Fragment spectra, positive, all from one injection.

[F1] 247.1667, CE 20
124.087 (100, C6H10N3+), 148.087 (1), 165.113 (1)
-> Tentative composition C12H19N6+. Confidence 0.70. tR 15.9 min.

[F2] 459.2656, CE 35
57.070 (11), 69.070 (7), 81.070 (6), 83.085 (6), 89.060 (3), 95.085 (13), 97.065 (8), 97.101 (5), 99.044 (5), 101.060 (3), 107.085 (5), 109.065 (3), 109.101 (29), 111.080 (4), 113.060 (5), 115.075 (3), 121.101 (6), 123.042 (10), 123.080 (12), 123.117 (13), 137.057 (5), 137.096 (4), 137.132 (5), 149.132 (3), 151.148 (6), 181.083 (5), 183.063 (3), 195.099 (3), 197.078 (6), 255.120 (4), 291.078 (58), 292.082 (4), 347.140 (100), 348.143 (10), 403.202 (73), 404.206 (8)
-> Losses from the precursor: C4H8 to 403.202. Fragments with one fitting formula: 151.148 C11H19+, 123.117 C9H15+, 123.080 C8H11O+, 121.101 C9H13+, 109.101 C8H13+, 97.065 C6H9O+, 95.085 C7H11+, 83.085 C6H11+, 81.070 C6H9+, 69.070 C5H9+, 57.070 C4H9+. tR 16.0 min.

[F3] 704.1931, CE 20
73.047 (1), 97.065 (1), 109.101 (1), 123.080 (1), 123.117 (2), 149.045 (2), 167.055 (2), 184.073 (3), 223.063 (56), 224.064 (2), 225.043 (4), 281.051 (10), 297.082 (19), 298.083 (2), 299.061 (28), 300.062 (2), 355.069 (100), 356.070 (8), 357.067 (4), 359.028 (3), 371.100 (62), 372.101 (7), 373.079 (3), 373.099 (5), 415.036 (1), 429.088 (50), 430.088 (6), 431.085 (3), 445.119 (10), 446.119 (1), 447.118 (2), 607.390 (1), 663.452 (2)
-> Reads as siloxane background ion. Confidence 0.95. tR 16.0 min.

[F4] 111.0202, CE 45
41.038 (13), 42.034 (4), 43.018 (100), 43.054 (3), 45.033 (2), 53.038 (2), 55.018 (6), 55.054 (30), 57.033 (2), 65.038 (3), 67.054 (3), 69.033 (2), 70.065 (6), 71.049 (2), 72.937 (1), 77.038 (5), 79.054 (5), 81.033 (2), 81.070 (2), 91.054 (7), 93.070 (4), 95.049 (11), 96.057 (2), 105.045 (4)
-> Fragments with one fitting formula: 55.018 C3H3O+, 43.018 C2H3O+. tR 16.0 min.

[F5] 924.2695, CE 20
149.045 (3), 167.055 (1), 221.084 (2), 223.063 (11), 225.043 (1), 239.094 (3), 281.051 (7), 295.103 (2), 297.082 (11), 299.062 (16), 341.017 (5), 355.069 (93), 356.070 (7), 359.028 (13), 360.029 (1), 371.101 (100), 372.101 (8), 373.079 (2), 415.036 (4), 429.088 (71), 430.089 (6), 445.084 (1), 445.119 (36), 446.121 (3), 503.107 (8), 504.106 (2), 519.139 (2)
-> Reads as siloxane background ion. Confidence 0.95. tR 16.0 min.

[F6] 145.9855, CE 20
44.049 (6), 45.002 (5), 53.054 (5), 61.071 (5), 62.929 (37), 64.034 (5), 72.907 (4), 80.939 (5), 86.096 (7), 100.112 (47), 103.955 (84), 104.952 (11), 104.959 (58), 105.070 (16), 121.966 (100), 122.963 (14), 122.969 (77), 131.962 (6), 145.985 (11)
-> Reads as inorganic or metal-containing ion. Confidence 0.80. tR 16.0 min.

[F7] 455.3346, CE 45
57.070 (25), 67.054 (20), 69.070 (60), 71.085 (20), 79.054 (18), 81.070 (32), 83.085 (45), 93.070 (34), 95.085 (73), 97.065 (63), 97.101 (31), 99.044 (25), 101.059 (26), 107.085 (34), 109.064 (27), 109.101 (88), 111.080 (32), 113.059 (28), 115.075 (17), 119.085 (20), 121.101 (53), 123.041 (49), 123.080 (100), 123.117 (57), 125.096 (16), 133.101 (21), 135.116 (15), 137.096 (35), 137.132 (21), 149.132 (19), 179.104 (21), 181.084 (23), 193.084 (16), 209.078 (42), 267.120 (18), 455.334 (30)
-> Fragments with one fitting formula: 149.132 C11H17+, 137.132 C10H17+, 137.096 C9H13O+, 135.116 C10H15+, 133.101 C10H13+, 125.096 C8H13O+, 123.117 C9H15+, 123.080 C8H11O+, 121.101 C9H13+, 119.085 C9H11+, 115.075 C6H11O2+, 113.059 C6H9O2+, 111.080 C7H11O+, 109.101 C8H13+, 109.064 C7H9O+, 107.085 C8H11+, 101.059 C5H9O2+, 99.044 C5H7O2+, 97.101 C7H13+, 97.065 C6H9O+, 95.085 C7H11+, 93.070 C7H9+, 83.085 C6H11+, 81.070 C6H9+, 79.054 C6H7+, 71.085 C5H11+, 69.070 C5H9+, 67.054 C5H7+, 57.070 C4H9+. Tentative formulas, best first: C24H48NaO6+ (score 0.31, explains 100%). tR 16.1 min.

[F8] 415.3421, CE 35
55.054 (11, C4H7+), 57.033 (100, C3H5O+), 57.070 (59, C4H9+), 67.054 (14, C5H7+), 69.070 (19, C5H9+), 71.085 (42, C5H11+), 73.047 (8), 75.044 (77, C3H7O2+), 81.070 (30, C6H9+), 83.085 (25, C6H11+), 85.101 (30, C6H13+), 89.059 (10), 91.057 (7), 95.085 (61, C7H11+), 97.065 (19, C6H9O+), 97.101 (23, C7H13+), 99.044 (9, C5H7O2+), 107.085 (8, C8H11+), 109.064 (9, C7H9O+), 109.101 (44, C8H13+), 111.044 (6, C6H7O2+), 111.080 (7, C7H11O+), 113.059 (12, C6H9O2+), 119.085 (16, C9H11+), 121.101 (13, C9H13+), 123.041 (13), 123.080 (21, C8H11O+), 123.117 (18, C9H15+), 131.070 (9, C6H11O3+), 135.116 (7, C10H15+), 137.096 (6, C9H13O+), 149.132 (6, C11H17+), 169.085 (7, C9H13O3+), 197.078 (6), 209.078 (20), 255.120 (13)
-> C24H47O5+; most likely C24H46O5 as [M+H]+. No structure assigned. Class: Glycerolipids. Confidence 0.78. tR 16.1 min.
Chance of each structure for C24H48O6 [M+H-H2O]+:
  3-(2,3-Dihydroxypropoxy)-2-hydroxypropyl stearate, CCCCCCCCCCCCCCCCCC(=O)OCC(O)COCC(O)CO 11%
  [2-(2,3-dihydroxypropoxy)-3-hydroxypropyl] octadecanoate, CCCCCCCCCCCCCCCCCC(=O)OCC(CO)OCC(O)CO 3%
  not listed 86%

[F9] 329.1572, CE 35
55.054 (9, C4H7+), 69.070 (13, C5H9+), 80.023 (24), 83.085 (9, C6H11+), 95.046 (17, C4H8NaO+), 95.085 (24, C7H11+), 97.065 (33, C6H9O+), 98.984 (40), 101.059 (16, C5H9O2+), 107.085 (13, C8H11+), 109.065 (13, C7H9O+), 109.101 (24, C8H13+), 111.044 (12, C6H7O2+), 111.080 (19, C7H11O+), 113.059 (22, C6H9O2+), 115.075 (14, C6H11O2+), 121.062 (11, C6H10NaO+), 121.101 (19, C9H13+), 123.041 (100, C5H8NaO2+), 123.080 (41, C8H11O+), 123.117 (12, C9H15+), 125.021 (20, C4H6NaO3+), 125.059 (10, C7H9O2+), 125.096 (11, C8H13O+), 133.101 (12, C10H13+), 137.057 (50, C6H10NaO2+), 137.096 (11, C9H13O+), 138.065 (21), 159.116 (8, C12H15+), 165.052 (10, C7H10NaO3+), 169.085 (12, C9H13O3+), 181.083 (38, C8H14NaO3+), 183.063 (92, C7H12NaO4+), 197.078 (48, C8H14NaO4+), 197.115 (10, C9H18NaO3+), 255.120 (53, C11H20NaO5+ (C3H6O2 lost))
-> C14H26NaO7+; most likely C14H26O7 as [M+Na]+. No structure assigned. Confidence 0.76. tR 16.1 min.

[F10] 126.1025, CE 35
41.038 (23, C3H5+ (C3H7N3 lost)), 42.034 (54, C2H4N+ (C4H8N2 lost)), 43.018 (100), 44.049 (24, C2H6N+ (C4H6N2 lost)), 54.919 (16), 55.010 (17), 55.054 (23, C4H7+ (C2H5N3 lost)), 67.054 (16, C5H7+ (CH5N3 lost)), 70.065 (21, C4H8N+ (C2H4N2 lost)), 84.080 (39, C5H10N+ (CH2N2 lost)), 85.028 (23)
-> Composition C6H12N3+; not identified further. Confidence 0.99. tR 16.1 min.

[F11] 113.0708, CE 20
41.038 (5, C3H5+ (C2H4N2O lost)), 42.034 (27, C2H4N+ (C3H5NO lost)), 43.018 (100, C2H3O+ (C3H6N2 lost)), 44.049 (3), 45.033 (2), 53.038 (4), 54.034 (5, C3H4N+ (C2H5NO lost)), 55.054 (10, C4H7+ (CH2N2O lost)), 57.033 (5, C3H5O+ (C2H4N2 lost)), 57.070 (2), 58.065 (3), 59.049 (4), 65.038 (2), 67.054 (23), 70.065 (9, C4H8N+ (HNCO lost)), 71.049 (8, C4H7O+ (CH2N2 lost)), 81.033 (4), 81.070 (2), 83.049 (4), 83.060 (34, C4H7N2+ (CH2O lost)), 83.085 (2), 85.065 (9), 95.049 (12), 95.085 (7), 96.080 (8), 100.910 (2), 104.995 (2)
-> C5H9N2O+; most likely C5H8N2O as [M+H]+. No structure assigned. Confidence 0.89. tR 16.1 min.

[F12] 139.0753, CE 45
41.038 (10, C3H5+ (C5H6O2 lost)), 43.018 (89, C2H3O+ (C6H8O lost)), 43.054 (4), 45.033 (3), 45.924 (1), 53.038 (2), 55.018 (2), 55.054 (9, C4H7+ (C4H4O2 lost)), 56.004 (1), 56.942 (5), 57.935 (2), 65.038 (1), 67.054 (5, C5H7+ (C3H4O2 lost)), 69.033 (1), 69.070 (3), 72.937 (2), 77.038 (7, C6H5+ (C2H6O2 lost)), 79.054 (12, C6H7+ (C2H4O2 lost)), 80.057 (9), 85.028 (2), 91.054 (5, C7H7+ (CH4O2 lost)), 93.070 (7, C7H9+ (CH2O2 lost)), 95.049 (8, C6H7O+ (C2H4O lost)), 95.068 (2), 95.073 (2), 96.052 (2), 96.076 (5), 97.065 (10, C6H9O+ (C2H2O lost)), 105.044 (2), 105.070 (3), 107.068 (5), 121.084 (9), 122.092 (100), 139.075 (8, C8H11O2+ (precursor))
-> C8H11O2+; most likely C8H10O2 as [M+H]+. No structure assigned. Confidence 0.73. The spectrum may be mixed. tR 16.2 min.
Chance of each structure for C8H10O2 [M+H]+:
  2-Acetyl-3,5-dimethylfuran, CC(=O)c1oc(C)cc1C 7%
  3-Acetyl-2,5-dimethylfuran, CC(=O)c1cc(C)oc1C 3%
  1-(4,5-dimethylfuran-2-yl)ethanone, CC(=O)c1cc(C)c(C)o1 3%
  not listed 87%

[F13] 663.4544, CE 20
73.934 (1), 97.101 (1), 126.133 (1), 144.946 (1), 158.099 (1), 202.041 (1), 314.784 (1), 364.914 (1), 495.265 (16, C30H40O4P+), 551.280 (3), 551.328 (57, C34H48O4P+), 552.333 (3), 607.391 (100, C38H56O4P+ (C4H8 lost)), 607.448 (2), 608.394 (12), 663.453 (58, C42H64O4P+ (precursor))
-> Likely Tris(2,4-di-tert-butylphenyl)phosphate, CC(C)(C)c1ccc(OP(=O)(Oc2ccc(C(C)(C)C)cc2C(C)(C)C)Oc2ccc(C(C)(C)C)cc2C(C)(C)C)c(C(C)(C)C)c1 (C42H63O4P, [M+H]+). Confidence 0.77. tR 16.2 min.
Chance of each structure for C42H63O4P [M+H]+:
  Tris(2,4-di-tert-butylphenyl)phosphate, CC(C)(C)c1ccc(OP(=O)(Oc2ccc(C(C)(C)C)cc2C(C)(C)C)Oc2ccc(C(C)(C)C)cc2C(C)(C)C)c(C(C)(C)C)c1 77%
  not listed 23%

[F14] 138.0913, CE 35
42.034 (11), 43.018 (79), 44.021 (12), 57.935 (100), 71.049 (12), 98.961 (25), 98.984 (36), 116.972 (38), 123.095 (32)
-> Composition C8H12NO+; not identified further. This scan alone may not settle the call. Some main peaks are unassigned, so the spectrum may be mixed. tR 16.2 min.

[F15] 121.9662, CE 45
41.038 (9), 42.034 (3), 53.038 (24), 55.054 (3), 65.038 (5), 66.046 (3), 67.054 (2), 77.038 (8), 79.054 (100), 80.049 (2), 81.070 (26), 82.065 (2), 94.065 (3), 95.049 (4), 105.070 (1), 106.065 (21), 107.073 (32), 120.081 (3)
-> No annotation. The spectrum may be mixed. tR 16.2 min.

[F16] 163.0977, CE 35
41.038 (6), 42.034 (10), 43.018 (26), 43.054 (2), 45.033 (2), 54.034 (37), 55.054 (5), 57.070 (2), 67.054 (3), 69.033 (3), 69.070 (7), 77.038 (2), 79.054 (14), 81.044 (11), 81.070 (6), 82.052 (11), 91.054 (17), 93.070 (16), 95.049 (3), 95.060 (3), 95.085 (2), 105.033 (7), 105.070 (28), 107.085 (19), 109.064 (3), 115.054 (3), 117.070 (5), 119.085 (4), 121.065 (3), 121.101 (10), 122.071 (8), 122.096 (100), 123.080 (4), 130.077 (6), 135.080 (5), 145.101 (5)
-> Tentative composition C8H11N4+. This spectrum alone may not be enough to confirm it. tR 16.2 min.

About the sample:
Organism: Homo sapiens
Instrument: Thermo Orbitrap Fusion Lumos Tribrid
Study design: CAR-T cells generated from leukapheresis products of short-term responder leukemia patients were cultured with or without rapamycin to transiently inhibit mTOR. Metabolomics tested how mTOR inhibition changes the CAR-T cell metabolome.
Sample metadata: treatment: rapamycin (mTOR inhibitor); material: CAR-T cells; method: reversed-phase positive mode; health: leukemia, short-term responder to CD19 CAR T therapy
Project: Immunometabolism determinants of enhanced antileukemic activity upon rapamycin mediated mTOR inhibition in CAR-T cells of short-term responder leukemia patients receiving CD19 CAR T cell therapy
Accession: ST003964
